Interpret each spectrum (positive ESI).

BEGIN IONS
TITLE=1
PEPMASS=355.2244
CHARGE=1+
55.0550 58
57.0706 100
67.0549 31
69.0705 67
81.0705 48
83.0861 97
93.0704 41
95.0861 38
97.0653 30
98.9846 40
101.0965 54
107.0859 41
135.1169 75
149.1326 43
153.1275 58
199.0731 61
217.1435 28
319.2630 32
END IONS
Likely formula C16H35O6P ([M+H]+, ion C16H36O6P+). It comes off at 10.0 min.
Candidates for C16H35O6P [M+H]+, with the chance of each: CCCCOCCOP(=O)(OCCCC)OCCOCCCC (in silico), p=0.21; none of these, p=0.79
Peak formulas, by exact mass: 199.0731: C6H16O5P+ (C10H20O lost); 153.1275: C10H17O+; 149.1326: C11H17+; 135.1169: C10H15+; 107.0859: C8H11+; 101.0965: C6H13O+; 98.9846: H4O4P+; 97.0653: C6H9O+; 95.0861: C7H11+; 93.0704: C7H9+; 83.0861: C6H11+; 81.0705: C6H9+; 69.0705: C5H9+; 67.0549: C5H7+; 57.0706: C4H9+; 55.0550: C4H7+

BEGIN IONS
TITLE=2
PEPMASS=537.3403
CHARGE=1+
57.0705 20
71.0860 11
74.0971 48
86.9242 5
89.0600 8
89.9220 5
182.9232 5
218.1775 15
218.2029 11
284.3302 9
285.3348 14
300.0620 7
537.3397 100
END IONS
Ion formula C28H50NaO8+; adduct and structure open. This ion alone may not settle the call. It comes off at 10.0 min.

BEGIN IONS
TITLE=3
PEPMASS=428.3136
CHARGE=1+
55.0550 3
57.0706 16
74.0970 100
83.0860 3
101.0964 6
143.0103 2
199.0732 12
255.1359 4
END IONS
By mass alone: 101.0964 C6H13O+, 74.0970 C4H12N+. Tentative formulas, best first: C20H47NO6P+ 0.18. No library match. It comes off at 10.0 min.

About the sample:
Acquired on: Q Exactive HF
Preparation in this study: Culture supernatant extracted by solid phase extraction (PPL); untargeted LC-MS/MS on Q Exactive HF.
Sample: run type: medium control; extract: solid phase extraction (PPL)
Title: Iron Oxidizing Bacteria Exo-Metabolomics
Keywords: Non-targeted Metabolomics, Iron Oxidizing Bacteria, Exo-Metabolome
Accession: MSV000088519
